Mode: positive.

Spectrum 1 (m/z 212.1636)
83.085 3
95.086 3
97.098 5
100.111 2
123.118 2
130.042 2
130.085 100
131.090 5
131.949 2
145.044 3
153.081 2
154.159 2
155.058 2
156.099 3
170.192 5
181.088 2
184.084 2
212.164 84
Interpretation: Ion formula C12H22NO2+; adduct and structure open. This scan alone may not settle the call. Confidence 0.97. RT = 878 s.
Assigned peaks: 130.085 C6H12NO2+ loss of C6H10 | 212.164 C12H22NO2+ (precursor)
Chance of each structure for C12H21NO2 [M+H]+: 1-cyclohexylpiperidine-2-carboxylic acid, O=C(O)C1CCCCN1C1CCCCC1: 0.22 | 1-(cyclohexylamino)cyclopentane-1-carboxylic acid, O=C(O)C1(NC2CCCCC2)CCCC1: 0.18 | cyclohexyl piperidine-2-carboxylate, O=C(OC1CCCCC1)C1CCCCN1: 0.04 | none of these: 0.56

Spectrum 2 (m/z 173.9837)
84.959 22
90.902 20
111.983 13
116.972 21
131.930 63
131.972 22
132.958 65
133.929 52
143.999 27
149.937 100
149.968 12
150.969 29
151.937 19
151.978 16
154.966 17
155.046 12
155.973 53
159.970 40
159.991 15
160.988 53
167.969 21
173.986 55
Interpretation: Likely inorganic or metal-containing ion. Confidence 0.80. RT = 890 s

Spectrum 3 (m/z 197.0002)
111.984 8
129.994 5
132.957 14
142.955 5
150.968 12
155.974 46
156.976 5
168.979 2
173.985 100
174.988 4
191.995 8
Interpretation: Likely inorganic or metal-containing ion. Confidence 0.80. RT = 893 s

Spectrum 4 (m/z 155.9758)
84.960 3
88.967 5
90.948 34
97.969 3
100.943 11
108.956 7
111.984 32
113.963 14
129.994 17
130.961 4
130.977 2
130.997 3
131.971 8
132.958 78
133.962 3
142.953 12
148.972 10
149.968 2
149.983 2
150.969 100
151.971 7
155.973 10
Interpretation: Likely inorganic or metal-containing ion. Confidence 0.80. RT = 898 s

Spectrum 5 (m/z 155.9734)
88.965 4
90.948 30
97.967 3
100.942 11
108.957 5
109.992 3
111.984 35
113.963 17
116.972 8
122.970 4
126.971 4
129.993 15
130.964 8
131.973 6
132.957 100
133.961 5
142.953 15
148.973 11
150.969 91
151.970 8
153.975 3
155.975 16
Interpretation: Likely inorganic or metal-containing ion. Confidence 0.80. RT = 899 s

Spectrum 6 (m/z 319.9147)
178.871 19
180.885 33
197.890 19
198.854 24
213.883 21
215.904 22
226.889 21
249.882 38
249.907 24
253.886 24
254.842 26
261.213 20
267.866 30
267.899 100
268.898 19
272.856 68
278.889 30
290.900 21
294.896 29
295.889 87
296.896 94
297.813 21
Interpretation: Likely inorganic or metal-containing ion. Confidence 0.65. RT = 899 s

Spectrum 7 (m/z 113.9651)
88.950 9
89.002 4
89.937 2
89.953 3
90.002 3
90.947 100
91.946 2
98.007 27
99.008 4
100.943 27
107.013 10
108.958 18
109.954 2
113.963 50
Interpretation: Likely iron adduct ion: FeC2H4NO+. Confidence 0.96. RT = 901 s

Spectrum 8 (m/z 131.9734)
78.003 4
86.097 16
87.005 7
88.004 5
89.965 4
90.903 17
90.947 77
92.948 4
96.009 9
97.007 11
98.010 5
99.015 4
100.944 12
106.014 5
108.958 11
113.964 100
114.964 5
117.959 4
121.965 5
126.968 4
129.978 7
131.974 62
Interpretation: Likely inorganic or metal-containing ion. Confidence 0.80. RT = 901 s

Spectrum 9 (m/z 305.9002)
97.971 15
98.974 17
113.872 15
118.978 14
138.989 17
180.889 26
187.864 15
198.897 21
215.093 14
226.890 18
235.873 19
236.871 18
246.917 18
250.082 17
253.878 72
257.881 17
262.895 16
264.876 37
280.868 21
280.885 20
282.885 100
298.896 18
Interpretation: Likely inorganic or metal-containing ion. Confidence 0.65. RT = 901 s

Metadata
Source: Mus musculus
Mass spectrometer: Bruker impact HD (Q-TOF)
Preparation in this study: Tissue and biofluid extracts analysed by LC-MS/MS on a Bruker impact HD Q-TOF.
Time: embryonic day 17.5
Project: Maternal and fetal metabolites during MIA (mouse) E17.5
